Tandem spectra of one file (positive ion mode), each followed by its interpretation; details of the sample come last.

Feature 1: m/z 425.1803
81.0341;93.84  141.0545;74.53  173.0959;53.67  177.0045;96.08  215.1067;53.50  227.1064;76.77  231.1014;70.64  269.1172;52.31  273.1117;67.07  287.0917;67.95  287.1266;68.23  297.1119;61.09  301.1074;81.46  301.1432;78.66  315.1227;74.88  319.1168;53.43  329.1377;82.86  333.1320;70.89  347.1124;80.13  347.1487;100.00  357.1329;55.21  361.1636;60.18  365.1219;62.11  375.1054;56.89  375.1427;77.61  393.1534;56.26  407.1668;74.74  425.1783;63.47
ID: Ion formula C21H29O9+; adduct and structure open. Retention 312 s.

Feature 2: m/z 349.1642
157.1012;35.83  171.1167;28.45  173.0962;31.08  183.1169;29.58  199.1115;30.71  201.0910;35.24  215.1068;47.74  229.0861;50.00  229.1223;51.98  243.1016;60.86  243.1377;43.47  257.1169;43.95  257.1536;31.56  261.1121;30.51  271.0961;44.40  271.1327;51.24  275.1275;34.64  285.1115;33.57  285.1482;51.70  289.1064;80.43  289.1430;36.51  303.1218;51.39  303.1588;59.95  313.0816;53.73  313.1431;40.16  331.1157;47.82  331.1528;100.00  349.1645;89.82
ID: Likely formula C19H24O6 ([M+H]+, ion C19H25O6+). (p = 0.84). Retention 294 s.
Peaks:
- 157.1012 C12H13+
- 171.1167 C13H15+
- 173.0962 C12H13O+
- 183.1169 C14H15+
- 199.1115 C14H15O+
- 201.0910 C13H13O2+
- 215.1068 C14H15O2+
- 229.0861 C14H13O3+
- 229.1223 C15H17O2+
- 243.1016 C15H15O3+
- 243.1377 C16H19O2+
- 257.1169 C16H17O3+ (C3H8O3 lost)
- 257.1536 C17H21O2+ (C2H4O4 lost)
- 261.1121 C15H17O4+ (C4H8O2 lost)
- 271.1327 C17H19O3+ (C2H6O3 lost)
- 275.1275 C16H19O4+ (C3H6O2 lost)
- 349.1645 C19H25O6+ precursor

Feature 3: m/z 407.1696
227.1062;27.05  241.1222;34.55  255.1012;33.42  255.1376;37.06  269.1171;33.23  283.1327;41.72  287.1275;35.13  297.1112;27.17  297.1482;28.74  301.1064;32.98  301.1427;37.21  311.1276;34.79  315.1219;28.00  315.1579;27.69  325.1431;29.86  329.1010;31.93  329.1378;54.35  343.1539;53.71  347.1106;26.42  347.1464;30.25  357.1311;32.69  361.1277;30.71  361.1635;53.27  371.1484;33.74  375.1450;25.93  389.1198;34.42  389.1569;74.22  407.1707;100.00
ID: Likely formula C21H26O8 ([M+H]+, ion C21H27O8+). Retention 297 s.

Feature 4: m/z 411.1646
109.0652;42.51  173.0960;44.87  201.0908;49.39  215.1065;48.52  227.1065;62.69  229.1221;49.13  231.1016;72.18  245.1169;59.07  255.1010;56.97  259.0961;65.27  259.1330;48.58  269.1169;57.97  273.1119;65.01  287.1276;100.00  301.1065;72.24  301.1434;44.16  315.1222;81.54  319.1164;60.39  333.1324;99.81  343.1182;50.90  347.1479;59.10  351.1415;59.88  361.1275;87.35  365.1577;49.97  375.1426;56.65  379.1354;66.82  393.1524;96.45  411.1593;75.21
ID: Likely formula C20H26O9 ([M+H]+, ion C20H27O9+). Retention 305 s.

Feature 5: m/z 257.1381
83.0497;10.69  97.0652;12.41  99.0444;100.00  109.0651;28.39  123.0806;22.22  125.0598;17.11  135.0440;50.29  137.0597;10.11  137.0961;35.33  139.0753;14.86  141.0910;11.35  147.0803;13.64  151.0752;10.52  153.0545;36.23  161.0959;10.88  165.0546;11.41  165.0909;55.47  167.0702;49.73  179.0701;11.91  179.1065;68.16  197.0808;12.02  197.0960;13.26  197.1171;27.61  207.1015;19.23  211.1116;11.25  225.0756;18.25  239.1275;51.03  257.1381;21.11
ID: Likely formula C13H20O5 ([M+H]+, ion C13H21O5+). (p = 0.82). Retention 296 s.
Peaks:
- 83.0497 C5H7O+
- 97.0652 C6H9O+
- 99.0444 C5H7O2+
- 109.0651 C7H9O+
- 123.0806 C8H11O+
- 125.0598 C7H9O2+
- 135.0440 C8H7O2+
- 137.0597 C8H9O2+
- 137.0961 C9H13O+
- 139.0753 C8H11O2+
- 141.0910 C8H13O2+
- 147.0803 C10H11O+
- 151.0752 C9H11O2+
- 153.0545 C8H9O3+
- 161.0959 C11H13O+ (C2H8O4 lost)
- 165.0909 C10H13O2+ (C3H8O3 lost)
- 167.0702 C9H11O3+ (C4H10O2 lost)
- 179.0701 C10H11O3+ (C3H10O2 lost)
- 179.1065 C11H15O2+ (C2H6O3 lost)
- 197.0808 C10H13O4+ (C3H8O lost)
- 197.1171 C11H17O3+ (C2H4O2 lost)
- 207.1015 C12H15O3+ (CH6O2 lost)
- 239.1275 C13H19O4+ (H2O lost)
- 257.1381 C13H21O5+ precursor

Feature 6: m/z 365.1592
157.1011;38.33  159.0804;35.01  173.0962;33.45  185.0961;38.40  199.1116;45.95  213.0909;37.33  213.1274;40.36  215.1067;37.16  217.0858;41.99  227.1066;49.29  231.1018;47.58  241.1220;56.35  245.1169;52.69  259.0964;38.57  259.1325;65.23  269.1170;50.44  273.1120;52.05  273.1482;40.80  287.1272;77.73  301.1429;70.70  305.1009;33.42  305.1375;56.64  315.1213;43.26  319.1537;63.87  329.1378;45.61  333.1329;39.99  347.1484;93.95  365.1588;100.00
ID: Likely formula C19H24O7 ([M+H]+, ion C19H25O7+). (p = 0.95). Retention 310 s.
Peaks:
- 157.1011 C12H13+
- 159.0804 C11H11O+
- 173.0962 C12H13O+
- 185.0961 C13H13O+
- 199.1116 C14H15O+
- 213.0909 C14H13O2+
- 213.1274 C15H17O+
- 215.1067 C14H15O2+
- 217.0858 C13H13O3+
- 227.1066 C15H15O2+
- 231.1018 C14H15O3+
- 241.1220 C16H17O2+
- 245.1169 C15H17O3+
- 259.0964 C15H15O4+
- 269.1170 C17H17O3+ (C2H8O4 lost)
- 273.1120 C16H17O4+ (C3H8O3 lost)
- 365.1588 C19H25O7+ precursor

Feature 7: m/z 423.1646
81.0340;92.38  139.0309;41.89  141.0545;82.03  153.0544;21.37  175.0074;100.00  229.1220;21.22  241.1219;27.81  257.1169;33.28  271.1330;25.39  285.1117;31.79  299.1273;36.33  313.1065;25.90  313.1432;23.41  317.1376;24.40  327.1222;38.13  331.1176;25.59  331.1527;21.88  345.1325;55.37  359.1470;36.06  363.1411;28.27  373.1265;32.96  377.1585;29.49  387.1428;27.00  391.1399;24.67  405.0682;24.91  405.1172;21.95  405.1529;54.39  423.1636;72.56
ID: Likely formula C21H26O9 ([M+H]+, ion C21H27O9+). Retention 306 s.

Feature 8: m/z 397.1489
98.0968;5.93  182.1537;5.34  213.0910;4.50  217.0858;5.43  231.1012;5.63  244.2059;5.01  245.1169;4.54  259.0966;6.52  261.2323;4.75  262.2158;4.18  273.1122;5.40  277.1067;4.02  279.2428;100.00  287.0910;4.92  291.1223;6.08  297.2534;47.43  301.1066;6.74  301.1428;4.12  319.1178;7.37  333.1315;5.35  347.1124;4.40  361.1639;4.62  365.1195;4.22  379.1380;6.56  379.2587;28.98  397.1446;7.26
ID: Ion formula C19H25O9+; adduct and structure open. A better scan would help confirm this. Retention 299 s.

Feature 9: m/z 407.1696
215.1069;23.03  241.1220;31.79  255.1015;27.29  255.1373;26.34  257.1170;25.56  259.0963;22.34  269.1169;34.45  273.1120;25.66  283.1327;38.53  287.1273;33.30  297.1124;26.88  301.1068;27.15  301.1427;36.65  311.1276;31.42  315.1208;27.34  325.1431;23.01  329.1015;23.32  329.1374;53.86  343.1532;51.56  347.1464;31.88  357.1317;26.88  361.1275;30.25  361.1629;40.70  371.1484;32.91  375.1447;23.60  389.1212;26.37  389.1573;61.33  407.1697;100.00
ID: Likely formula C21H26O8 ([M+H]+, ion C21H27O8+). Retention 304 s.

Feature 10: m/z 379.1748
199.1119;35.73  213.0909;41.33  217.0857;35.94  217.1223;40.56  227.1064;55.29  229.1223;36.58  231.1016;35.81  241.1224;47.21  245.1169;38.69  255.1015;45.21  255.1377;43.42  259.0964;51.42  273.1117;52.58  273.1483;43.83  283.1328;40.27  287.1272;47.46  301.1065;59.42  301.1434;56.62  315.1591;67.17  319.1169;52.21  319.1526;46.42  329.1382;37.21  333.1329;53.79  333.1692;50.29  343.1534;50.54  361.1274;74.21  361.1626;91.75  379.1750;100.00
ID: Likely formula C20H26O7 ([M+H]+, ion C20H27O7+). (p = 0.94). Retention 315 s.
Peaks:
- 199.1119 C14H15O+
- 213.0909 C14H13O2+
- 217.0857 C13H13O3+
- 217.1223 C14H17O2+
- 227.1064 C15H15O2+
- 229.1223 C15H17O2+
- 231.1016 C14H15O3+
- 241.1224 C16H17O2+
- 245.1169 C15H17O3+
- 255.1377 C17H19O2+
- 259.0964 C15H15O4+
- 273.1483 C17H21O3+
- 283.1328 C18H19O3+ (C2H8O4 lost)
- 301.1434 C18H21O4+ (C2H6O3 lost)
- 315.1591 C19H23O4+ (CH2O2 + H2O lost)
- 379.1750 C20H27O7+ precursor

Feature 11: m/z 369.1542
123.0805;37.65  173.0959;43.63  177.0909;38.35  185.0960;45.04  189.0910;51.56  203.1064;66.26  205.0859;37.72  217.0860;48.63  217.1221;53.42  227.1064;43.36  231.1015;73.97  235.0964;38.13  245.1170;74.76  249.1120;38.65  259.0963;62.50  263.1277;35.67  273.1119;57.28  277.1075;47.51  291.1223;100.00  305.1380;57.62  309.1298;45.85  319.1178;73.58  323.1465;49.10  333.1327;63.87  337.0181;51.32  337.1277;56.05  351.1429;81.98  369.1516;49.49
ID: Likely formula C18H24O8 ([M+H]+, ion C18H25O8+). (p = 0.86). Retention 310 s.
Peaks:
- 123.0805 C8H11O+
- 173.0959 C12H13O+
- 177.0909 C11H13O2+
- 185.0960 C13H13O+
- 189.0910 C12H13O2+
- 203.1064 C13H15O2+
- 205.0859 C12H13O3+
- 217.0860 C13H13O3+
- 217.1221 C14H17O2+
- 227.1064 C15H15O2+
- 231.1015 C14H15O3+
- 235.0964 C13H15O4+
- 245.1170 C15H17O3+
- 249.1120 C14H17O4+
- 259.0963 C15H15O4+
- 263.1277 C15H19O4+
- 273.1119 C16H17O4+ (C2H8O4 lost)
- 277.1075 C15H17O5+ (C3H8O3 lost)
- 319.1178 C17H19O6+ (CH6O2 lost)
- 369.1516 C18H25O8+ precursor

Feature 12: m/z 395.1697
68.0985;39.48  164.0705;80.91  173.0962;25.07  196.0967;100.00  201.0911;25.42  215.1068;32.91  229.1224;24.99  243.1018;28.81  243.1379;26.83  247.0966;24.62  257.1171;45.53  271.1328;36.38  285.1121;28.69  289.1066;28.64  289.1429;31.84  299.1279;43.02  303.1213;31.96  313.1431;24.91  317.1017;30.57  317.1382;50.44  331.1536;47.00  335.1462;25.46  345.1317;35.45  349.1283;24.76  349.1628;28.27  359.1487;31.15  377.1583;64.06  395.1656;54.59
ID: Neutral losses: C2H6O to 349.1283, C6H12O6 to 215.1068. Low-mass fragments fit 173.0962 C12H13O+. No confident formula. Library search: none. Retention 312 s.

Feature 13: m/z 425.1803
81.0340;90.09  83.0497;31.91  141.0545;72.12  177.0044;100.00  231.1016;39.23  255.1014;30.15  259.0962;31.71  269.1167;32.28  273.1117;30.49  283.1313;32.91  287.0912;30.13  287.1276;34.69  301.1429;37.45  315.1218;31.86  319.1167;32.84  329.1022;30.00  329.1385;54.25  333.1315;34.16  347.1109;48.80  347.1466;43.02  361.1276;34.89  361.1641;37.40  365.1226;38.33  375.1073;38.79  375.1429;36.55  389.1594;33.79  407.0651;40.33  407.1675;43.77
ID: Likely formula C21H28O9 ([M+H]+, ion C21H29O9+). Retention 306 s.

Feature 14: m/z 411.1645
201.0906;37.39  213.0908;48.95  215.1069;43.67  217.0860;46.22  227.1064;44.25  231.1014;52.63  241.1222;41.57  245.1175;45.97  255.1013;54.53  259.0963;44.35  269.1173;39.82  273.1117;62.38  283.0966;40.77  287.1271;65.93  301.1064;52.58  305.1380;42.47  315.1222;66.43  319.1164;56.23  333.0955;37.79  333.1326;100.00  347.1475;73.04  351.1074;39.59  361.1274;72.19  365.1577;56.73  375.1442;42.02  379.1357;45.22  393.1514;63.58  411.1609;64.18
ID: Likely formula C20H26O9 ([M+H]+, ion C20H27O9+). (p = 0.92). Retention 299 s.
Peaks:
- 201.0906 C13H13O2+
- 213.0908 C14H13O2+
- 215.1069 C14H15O2+
- 217.0860 C13H13O3+
- 227.1064 C15H15O2+
- 231.1014 C14H15O3+
- 241.1222 C16H17O2+
- 245.1175 C15H17O3+
- 259.0963 C15H15O4+
- 269.1173 C17H17O3+
- 283.0966 C17H15O4+
- 351.1074 C17H19O8+ (C3H8O lost)
- 375.1442 C20H23O7+ (2 H2O lost)

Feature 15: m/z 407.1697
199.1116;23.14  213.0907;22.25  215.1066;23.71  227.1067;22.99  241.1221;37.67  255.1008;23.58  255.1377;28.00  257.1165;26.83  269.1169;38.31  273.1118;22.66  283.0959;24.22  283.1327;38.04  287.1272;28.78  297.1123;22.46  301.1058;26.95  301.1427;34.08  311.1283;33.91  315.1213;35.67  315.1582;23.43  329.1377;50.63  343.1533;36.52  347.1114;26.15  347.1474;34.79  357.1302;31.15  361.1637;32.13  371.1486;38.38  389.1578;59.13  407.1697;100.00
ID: Likely formula C21H26O8 ([M+H]+, ion C21H27O8+). Retention 316 s.

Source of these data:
Source given for the study: environmental samples
Method: laboratory 9
Material: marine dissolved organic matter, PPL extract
Extract: PPL solid-phase extraction
Title: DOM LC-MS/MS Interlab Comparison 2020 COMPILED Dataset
